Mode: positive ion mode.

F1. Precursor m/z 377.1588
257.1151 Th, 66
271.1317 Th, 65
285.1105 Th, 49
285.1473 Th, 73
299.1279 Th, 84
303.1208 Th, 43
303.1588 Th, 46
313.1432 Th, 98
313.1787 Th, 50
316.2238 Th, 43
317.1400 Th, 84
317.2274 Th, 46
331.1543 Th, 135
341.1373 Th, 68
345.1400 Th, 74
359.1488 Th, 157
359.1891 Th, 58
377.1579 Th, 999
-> C20H25O7+; most likely C20H24O7 as [M+H]+. No structure assigned. tR 5.1 min.

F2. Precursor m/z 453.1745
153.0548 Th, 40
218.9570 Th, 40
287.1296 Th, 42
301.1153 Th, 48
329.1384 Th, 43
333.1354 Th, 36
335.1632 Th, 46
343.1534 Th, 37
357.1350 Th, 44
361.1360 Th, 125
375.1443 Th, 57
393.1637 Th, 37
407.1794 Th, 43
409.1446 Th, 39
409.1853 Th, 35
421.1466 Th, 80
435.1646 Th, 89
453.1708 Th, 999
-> Mass differences fit CH4O to 421.1466. tR 5.2 min.

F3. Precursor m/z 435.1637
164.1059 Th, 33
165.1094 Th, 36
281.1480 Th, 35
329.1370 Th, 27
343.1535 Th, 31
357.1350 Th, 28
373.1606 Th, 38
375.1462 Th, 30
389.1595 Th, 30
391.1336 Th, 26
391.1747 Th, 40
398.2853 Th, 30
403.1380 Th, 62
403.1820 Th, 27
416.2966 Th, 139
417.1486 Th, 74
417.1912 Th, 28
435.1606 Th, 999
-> Low-mass fragments fit 164.1059 C10H14NO+. tR 5.2 min.

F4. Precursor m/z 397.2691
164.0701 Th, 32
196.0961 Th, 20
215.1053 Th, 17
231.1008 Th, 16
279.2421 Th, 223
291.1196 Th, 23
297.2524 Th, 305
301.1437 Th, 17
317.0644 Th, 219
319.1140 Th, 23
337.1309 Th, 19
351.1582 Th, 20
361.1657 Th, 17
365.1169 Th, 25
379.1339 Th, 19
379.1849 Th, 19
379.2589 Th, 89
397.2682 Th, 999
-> Tentative composition C21H37N2O5+. This scan alone may not settle the call. tR 5.2 min.
Fragment ions: 164.0701 C9H10NO2+; 196.0961 C10H14NO3+; 215.1053 C14H15O2+; 279.2421 C17H31N2O+; 297.2524 C17H33N2O2+; 397.2682 precursor

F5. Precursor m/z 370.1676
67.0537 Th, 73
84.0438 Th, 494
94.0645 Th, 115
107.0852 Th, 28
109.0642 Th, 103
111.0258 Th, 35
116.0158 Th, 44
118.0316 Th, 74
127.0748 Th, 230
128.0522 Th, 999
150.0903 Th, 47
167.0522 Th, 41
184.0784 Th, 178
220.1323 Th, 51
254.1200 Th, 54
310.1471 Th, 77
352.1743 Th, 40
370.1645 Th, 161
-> C18H28NO5S+; most likely C18H27NO5S as [M+H]+. No structure assigned. tR 5.3 min.
Fragment ions: 67.0537 C5H7+; 84.0438 C4H6NO+; 94.0645 C6H8N+; 109.0642 C7H9O+; 116.0158 C4H6NOS+; 118.0316 C4H8NOS+; 127.0748 C7H11O2+; 128.0522 C6H10NS+; 150.0903 C9H12NO+; 167.0522 C9H11OS+; 184.0784 C9H14NOS+; 220.1323 C13H18NO2+; 254.1200 C13H20NO2S+; 370.1645 precursor

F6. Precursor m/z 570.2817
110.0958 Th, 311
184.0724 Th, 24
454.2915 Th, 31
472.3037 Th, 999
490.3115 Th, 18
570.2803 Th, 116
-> Mass differences fit H3PO4 to 472.3037. Ranked ion formulas (unconfirmed): C28H45NO9P+ (score 0.67, explains 93%). If right, neutral C28H44NO9P, [M+H]+. Assuming C28H45NO9P+: fragment formulas: 472.3037 C28H42NO5+, 110.0958 C7H12N+. tR 5.3 min.

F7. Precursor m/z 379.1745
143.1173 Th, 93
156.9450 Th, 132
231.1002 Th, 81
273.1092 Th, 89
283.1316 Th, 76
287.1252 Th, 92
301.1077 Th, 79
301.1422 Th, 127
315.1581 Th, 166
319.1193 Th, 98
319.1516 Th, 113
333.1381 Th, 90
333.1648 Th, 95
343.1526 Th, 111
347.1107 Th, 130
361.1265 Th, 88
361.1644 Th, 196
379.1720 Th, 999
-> C20H27O7+; most likely C20H26O7 as [M+H]+. No structure assigned. tR 5.3 min.

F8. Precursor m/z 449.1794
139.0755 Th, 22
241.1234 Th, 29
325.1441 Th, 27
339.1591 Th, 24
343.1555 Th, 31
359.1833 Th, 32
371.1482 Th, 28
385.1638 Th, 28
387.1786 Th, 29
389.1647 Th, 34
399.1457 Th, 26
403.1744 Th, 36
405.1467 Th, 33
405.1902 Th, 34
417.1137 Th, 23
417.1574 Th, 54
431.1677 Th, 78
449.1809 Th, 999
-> Tentative composition C23H29O9+. This scan alone may not settle the call. tR 5.3 min.

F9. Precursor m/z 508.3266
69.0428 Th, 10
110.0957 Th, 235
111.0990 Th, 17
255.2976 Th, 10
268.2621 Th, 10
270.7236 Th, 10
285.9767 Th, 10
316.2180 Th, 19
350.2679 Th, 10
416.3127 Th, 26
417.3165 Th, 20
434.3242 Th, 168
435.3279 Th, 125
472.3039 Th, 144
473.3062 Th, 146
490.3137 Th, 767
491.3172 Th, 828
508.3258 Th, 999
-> C28H46NO7+; most likely C28H45NO7 as [M+H]+. No structure assigned. tR 5.4 min.
Fragment ions: 110.0957 C7H12N+; 434.3242 C26H44NO4+ loss of C2H2O3; 472.3039 C28H42NO5+ loss of 2 H2O; 490.3137 C28H44NO6+ loss of H2O; 508.3258 precursor

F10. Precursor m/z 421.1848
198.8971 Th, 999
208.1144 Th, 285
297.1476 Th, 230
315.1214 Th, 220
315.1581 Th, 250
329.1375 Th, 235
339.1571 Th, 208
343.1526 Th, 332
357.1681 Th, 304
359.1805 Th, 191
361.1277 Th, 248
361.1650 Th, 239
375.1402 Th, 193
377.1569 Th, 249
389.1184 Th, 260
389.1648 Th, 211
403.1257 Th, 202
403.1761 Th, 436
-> Mass differences fit CH2O2 + H2O to 357.1681. tR 5.4 min.

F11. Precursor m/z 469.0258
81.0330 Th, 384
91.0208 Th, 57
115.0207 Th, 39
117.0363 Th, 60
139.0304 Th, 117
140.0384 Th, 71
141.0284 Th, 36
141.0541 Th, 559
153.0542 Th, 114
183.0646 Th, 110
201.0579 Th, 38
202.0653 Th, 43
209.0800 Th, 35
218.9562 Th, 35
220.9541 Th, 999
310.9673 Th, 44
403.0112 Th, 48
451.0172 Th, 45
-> Low-mass fragments fit 153.0542 C8H9O3+, 141.0541 C7H9O3+, 81.0330 C5H5O+. tR 5.5 min.

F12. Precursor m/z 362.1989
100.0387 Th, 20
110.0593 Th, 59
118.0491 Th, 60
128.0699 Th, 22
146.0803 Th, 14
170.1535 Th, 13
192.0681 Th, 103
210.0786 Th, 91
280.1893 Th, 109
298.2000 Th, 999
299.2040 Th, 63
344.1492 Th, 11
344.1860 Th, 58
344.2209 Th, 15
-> Tentative composition C17H32NO5S+. This scan alone may not settle the call. tR 5.5 min.
Fragment ions: 110.0593 C6H8NO+; 118.0491 C4H8NO3+; 192.0681 C7H14NO3S+; 210.0786 C7H16NO4S+; 280.1893 C16H26NO3+ loss of CH6O2S; 298.2000 C16H28NO4+ loss of CH4OS

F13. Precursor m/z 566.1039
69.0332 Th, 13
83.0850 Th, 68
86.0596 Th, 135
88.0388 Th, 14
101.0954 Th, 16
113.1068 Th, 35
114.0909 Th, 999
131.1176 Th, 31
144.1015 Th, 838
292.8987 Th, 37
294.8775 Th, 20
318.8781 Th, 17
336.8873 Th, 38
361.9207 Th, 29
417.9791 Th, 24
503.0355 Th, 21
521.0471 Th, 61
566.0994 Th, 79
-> Low-mass fragments fit 144.1015 C7H14NO2+, 114.0909 C6H12NO+, 86.0596 C4H8NO+, 83.0850 C6H11+. tR 5.5 min.

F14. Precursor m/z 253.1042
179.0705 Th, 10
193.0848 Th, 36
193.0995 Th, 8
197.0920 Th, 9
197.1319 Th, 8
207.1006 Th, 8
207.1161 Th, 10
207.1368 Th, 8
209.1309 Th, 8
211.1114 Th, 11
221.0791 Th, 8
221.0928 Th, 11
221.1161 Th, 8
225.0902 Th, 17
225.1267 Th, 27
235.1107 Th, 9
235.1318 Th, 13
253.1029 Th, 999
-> Tentative composition C11H18NaO5+. This scan alone may not settle the call. tR 5.5 min.

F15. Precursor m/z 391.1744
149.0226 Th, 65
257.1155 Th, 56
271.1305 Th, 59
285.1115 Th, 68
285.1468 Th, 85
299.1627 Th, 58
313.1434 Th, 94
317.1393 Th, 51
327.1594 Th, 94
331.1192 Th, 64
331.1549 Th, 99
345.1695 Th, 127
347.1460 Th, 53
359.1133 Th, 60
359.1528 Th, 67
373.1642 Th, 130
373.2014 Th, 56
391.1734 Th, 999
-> C21H27O7+; most likely C21H26O7 as [M+H]+. No structure assigned. tR 5.6 min.

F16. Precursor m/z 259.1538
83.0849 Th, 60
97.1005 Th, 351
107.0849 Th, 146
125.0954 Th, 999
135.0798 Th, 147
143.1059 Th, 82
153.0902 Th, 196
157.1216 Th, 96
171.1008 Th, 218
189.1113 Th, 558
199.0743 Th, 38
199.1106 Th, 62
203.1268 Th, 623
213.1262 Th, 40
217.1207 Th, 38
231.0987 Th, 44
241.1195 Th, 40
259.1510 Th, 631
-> C13H23O5+; most likely C13H22O5 as [M+H]+. No structure assigned. tR 5.6 min.
Fragment ions: 83.0849 C6H11+; 97.1005 C7H13+; 107.0849 C8H11+; 125.0954 C8H13O+; 135.0798 C9H11O+; 143.1059 C8H15O2+; 153.0902 C9H13O2+; 157.1216 C9H17O2+; 171.1008 C9H15O3+ loss of C4H8O2; 189.1113 C9H17O4+ loss of C4H6O; 203.1268 C10H19O4+ loss of C3H4O; 259.1510 precursor

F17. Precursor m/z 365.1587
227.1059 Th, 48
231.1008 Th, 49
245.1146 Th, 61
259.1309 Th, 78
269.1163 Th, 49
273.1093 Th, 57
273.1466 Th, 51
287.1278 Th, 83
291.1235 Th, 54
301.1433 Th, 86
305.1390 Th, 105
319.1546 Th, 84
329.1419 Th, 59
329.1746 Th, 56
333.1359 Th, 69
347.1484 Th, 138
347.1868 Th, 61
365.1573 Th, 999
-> C19H25O7+; most likely C19H24O7 as [M+H]+. No structure assigned. tR 5.7 min.

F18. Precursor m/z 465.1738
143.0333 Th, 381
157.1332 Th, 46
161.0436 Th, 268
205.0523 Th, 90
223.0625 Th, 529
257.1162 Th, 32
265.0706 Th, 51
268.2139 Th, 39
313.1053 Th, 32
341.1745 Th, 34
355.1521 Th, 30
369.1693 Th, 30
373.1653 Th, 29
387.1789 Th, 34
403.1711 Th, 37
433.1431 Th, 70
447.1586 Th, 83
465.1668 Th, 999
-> Low-mass fragments fit 161.0436 C6H9O5+, 157.1332 C8H17N2O+, 143.0333 C6H7O4+. tR 5.7 min.

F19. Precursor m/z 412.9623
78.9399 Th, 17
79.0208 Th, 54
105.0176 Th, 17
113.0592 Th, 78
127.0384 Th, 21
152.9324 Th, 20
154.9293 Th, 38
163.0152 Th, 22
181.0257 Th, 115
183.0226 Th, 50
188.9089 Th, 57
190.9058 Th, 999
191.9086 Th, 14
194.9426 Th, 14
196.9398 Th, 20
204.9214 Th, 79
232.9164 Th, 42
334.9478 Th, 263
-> Reads as inorganic or metal-containing ion. tR 5.7 min.

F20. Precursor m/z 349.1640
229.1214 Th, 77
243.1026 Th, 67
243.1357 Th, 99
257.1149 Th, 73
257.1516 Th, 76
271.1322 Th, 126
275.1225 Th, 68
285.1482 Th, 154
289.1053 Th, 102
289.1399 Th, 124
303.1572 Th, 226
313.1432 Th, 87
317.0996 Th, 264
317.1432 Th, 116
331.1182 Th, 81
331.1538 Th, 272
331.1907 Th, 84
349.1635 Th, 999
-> C19H25O6+; most likely C19H24O6 as [M+H]+. No structure assigned. tR 5.7 min.

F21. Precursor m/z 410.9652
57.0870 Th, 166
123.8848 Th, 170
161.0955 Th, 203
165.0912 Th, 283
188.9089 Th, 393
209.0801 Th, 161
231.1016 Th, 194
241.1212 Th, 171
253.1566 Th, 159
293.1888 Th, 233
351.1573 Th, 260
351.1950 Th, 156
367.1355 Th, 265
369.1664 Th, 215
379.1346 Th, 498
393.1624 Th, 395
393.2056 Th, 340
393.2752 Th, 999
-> Reads as inorganic or metal-containing ion. This scan alone may not settle the call. tR 5.7 min.

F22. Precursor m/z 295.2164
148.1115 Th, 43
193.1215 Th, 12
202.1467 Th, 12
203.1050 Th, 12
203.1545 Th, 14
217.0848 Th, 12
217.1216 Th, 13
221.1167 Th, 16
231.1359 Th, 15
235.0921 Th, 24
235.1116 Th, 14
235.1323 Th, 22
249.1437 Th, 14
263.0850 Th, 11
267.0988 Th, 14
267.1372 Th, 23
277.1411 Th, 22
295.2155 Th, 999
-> Possibly a dimer of the ion at 148.1115. Low-mass fragments fit 148.1115 C10H14N+. tR 5.8 min.

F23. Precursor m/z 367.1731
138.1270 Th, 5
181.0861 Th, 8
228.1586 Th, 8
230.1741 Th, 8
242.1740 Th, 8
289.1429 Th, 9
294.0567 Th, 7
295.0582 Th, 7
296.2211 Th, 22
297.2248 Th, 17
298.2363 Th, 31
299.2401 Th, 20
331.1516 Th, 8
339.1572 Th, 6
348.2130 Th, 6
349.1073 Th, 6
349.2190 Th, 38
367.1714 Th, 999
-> Mass differences fit 2 H2O to 331.1516. Low-mass fragments fit 138.1270 C9H16N+. tR 5.8 min.

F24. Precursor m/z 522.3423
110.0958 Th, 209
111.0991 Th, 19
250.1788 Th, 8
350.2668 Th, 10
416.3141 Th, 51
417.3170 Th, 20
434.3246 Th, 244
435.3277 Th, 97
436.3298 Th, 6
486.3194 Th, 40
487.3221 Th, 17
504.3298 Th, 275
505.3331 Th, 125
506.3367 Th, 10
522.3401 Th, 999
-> Tentative composition C29H48NO7+. tR 6.0 min.
Fragment ions: 110.0958 C7H12N+; 416.3141 C26H42NO3+; 434.3246 C26H44NO4+ loss of C3H4O3; 486.3194 C29H44NO5+ loss of 2 H2O; 504.3298 C29H46NO6+ loss of H2O; 522.3401 precursor

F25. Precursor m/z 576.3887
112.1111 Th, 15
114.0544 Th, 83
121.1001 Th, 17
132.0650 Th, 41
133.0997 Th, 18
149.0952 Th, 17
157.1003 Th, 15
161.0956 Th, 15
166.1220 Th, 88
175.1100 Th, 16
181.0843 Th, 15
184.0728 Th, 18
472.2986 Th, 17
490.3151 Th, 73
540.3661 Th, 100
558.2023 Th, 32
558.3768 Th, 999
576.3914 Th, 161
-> Tentative composition C33H54NO7+. tR 6.0 min.
Fragment ions: 114.0544 C5H8NO2+; 132.0650 C5H10NO3+; 166.1220 C10H16NO+; 490.3151 C28H44NO6+ loss of C5H10O; 540.3661 C33H50NO5+ loss of 2 H2O; 558.3768 C33H52NO6+ loss of H2O; 576.3914 precursor

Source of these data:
Source given for the study: environmental samples
MS platform: LTQ Orbitrap Elite
Material: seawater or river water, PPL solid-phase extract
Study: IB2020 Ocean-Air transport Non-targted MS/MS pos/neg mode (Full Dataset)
